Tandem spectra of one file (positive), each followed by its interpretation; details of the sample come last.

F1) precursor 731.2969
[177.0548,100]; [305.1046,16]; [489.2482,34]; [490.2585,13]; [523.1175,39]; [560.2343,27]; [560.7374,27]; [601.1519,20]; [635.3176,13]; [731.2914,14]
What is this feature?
No confident match or formula. It comes off at 308 s.

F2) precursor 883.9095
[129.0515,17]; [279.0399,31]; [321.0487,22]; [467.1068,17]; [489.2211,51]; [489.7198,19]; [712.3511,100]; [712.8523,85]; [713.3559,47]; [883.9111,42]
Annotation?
Unassigned. It comes off at 333 s.

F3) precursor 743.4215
[85.0287,32] (C4H5O2+); [129.0540,70] (C6H9O3+); [147.0644,51] (C6H11O4+); [149.1331,31] (C11H17+); [163.1476,20] (C12H19+); [215.1785,20] (C16H23+); [239.0912,19] (C12H15O5+); [271.2419,100] (C20H31+); [399.2892,23] (C26H39O3+); [417.2983,38] (C26H41O4+)
Annotation?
Likely formula C38H62O14 ([M+H]+, ion C38H63O14+). (p = 0.77). It comes off at 298 s.

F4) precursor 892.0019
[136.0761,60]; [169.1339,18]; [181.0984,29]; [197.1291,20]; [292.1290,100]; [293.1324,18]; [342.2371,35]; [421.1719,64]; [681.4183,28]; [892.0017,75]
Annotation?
Fragments with one fitting formula: 169.1339 C9H17N2O+, 136.0761 C8H10NO+. It comes off at 288 s.

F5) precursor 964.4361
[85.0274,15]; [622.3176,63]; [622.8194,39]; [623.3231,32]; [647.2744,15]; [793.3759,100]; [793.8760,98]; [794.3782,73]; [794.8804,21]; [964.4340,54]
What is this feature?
Not annotated. It comes off at 318 s.

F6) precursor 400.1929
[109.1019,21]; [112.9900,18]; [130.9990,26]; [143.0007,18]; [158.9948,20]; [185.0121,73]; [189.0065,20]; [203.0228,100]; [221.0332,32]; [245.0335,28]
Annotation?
Unassigned. It comes off at 341 s.

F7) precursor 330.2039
[137.0602,100] (C8H9O2+); [138.0611,11]; [149.0635,10]; [210.1157,11]; [228.1283,25]; [229.1332,8]; [246.1381,32]; [247.1454,13]; [264.1499,37]; [330.2053,53] (precursor)
Annotation?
Tentatively Dihydrocapsaicin, COc1cc(CNC(=O)CCCCCCC(C)C)ccc1O (C18H29NO3, [M+Na]+). (p = 0.59). It comes off at 387 s.
Candidates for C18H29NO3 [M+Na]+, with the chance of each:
- Dihydrocapsaicin, COc1cc(CNC(=O)CCCCCCC(C)C)ccc1O (59%)
- n-vanillyldecanamide, CCCCCCCCCC(=O)NCc1ccc(O)c(OC)c1 (13%)
- N-[(4-hydroxy-3-methoxyphenyl)methyl]-7-methylnonanamide, CCC(C)CCCCCC(=O)NCc1ccc(O)c(OC)c1 (4%)
- something else (24%)

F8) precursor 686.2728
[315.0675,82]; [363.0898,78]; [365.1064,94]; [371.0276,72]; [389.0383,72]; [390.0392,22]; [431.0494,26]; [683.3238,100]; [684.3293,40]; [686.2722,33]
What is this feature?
Unassigned. It comes off at 292 s.

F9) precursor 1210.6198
[84.0809,3] (C5H10N+); [129.0550,4] (C6H9O3+); [144.1021,3] (C7H14NO2+); [147.0647,4] (C6H11O4+); [306.1547,4] (C13H24NO7+); [450.1970,11] (C19H32NO11+); [466.1917,8] (C19H32NO12+); [468.2075,72] (C19H34NO12+); [469.2113,15]; [1210.6219,100] (precursor)
Annotation?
Best ion formula, uncertain: C57H96NO26+. (p = 0.54). It comes off at 288 s.

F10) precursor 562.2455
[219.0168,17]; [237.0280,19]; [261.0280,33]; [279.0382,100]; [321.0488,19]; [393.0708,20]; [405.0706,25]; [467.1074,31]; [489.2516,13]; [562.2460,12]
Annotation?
No confident match or formula. It comes off at 297 s.

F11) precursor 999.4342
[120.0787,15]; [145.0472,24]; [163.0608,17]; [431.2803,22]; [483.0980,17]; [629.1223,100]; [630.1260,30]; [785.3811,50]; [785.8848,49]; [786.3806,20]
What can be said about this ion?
Unknown. It comes off at 356 s.

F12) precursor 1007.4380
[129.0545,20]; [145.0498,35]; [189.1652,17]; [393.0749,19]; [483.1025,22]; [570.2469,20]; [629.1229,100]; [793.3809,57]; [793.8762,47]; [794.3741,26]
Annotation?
Fragments with one fitting formula: 129.0545 C6H9O3+. It comes off at 336 s.

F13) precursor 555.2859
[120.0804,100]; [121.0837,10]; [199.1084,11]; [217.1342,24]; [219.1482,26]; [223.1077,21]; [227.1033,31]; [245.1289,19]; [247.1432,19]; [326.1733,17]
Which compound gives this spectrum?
Fragments with one fitting formula: 120.0804 C8H10N+. It comes off at 292 s.

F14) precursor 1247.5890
[129.0543,37] (C6H9O3+); [145.0491,27] (C6H9O4+); [147.0648,95] (C6H11O4+); [163.0598,32] (C6H11O5+); [273.0965,37] (C12H17O7+); [293.1227,49] (C12H21O8+); [309.1174,100] (C12H21O9+); [310.1215,13]; [325.1129,34] (C12H21O10+); [471.1696,16] (C18H31O14+)
What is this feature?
Tentatively C=CC(C)(CCC=C(C)CCC=C(C)CCC=C(C)COC1OC(COC2OC(C)C(O)C(O)C2O)C(OC2OC(C)C(OC3OC(CO)C(O)C(O)C3O)C(O)C2O)C(O)C1O)OC1OC(CO)C(O)C(O)C1OC1OC(CO)C(O)C(O)C1O or a related isomer (C56H94O30, [M+H]+). Likely class: Prenol lipids. (p = 0.52). It comes off at 294 s.
Candidates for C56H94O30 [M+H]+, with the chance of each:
- C=CC(C)(CCC=C(C)CCC=C(C)CCC=C(C)COC1OC(COC2OC(C)C(O)C(O)C2O)C(O)C(OC2OC(C)C(O)C(O)C2O)C1OC1OC(CO)C(O)C(O)C1O)OC1OC(CO)C(O)C(O)C1OC1OC(CO)C(O)C(O)C1O (30%)
- C=CC(C)(CCC=C(C)CCC=C(C)CCC=C(C)COC1OC(COC2OC(C)C(O)C(O)C2O)C(OC2OC(C)C(OC3OC(CO)C(O)C(O)C3O)C(O)C2O)C(O)C1O)OC1OC(CO)C(O)C(O)C1OC1OC(CO)C(O)C(O)C1O (23%)
- C=CC(C)(CCC=C(C)CCC=C(C)CCC=C(C)COC1OC(COC2OC(C)C(O)C(O)C2O)C(OC2OC(C)C(O)C(O)C2O)C(O)C1O)OC1OC(CO)C(OC2OC(CO)C(O)C(O)C2O)C(O)C1OC1OC(CO)C(O)C(O)C1O (6%)
- something else (41%)

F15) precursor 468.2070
[84.0807,29] (C5H10N+); [144.1029,15]; [145.1054,2]; [270.1378,3]; [288.1438,7] (C13H22NO6+); [306.1552,4] (C13H24NO7+); [432.1895,6]; [450.1959,18] (C19H32NO11+ loss of H2O); [451.2097,3]; [468.2073,100] (precursor)
Identity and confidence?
Best ion formula, uncertain: C19H34NO12+. (p = 0.60). It comes off at 287 s.

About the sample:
Source given for the study: food metagenome
Acquired on: maXis
Method: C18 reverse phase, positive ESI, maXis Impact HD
Material: food
Extract: ethanol-water
Study: GFOP - Food - Plate1-26;28
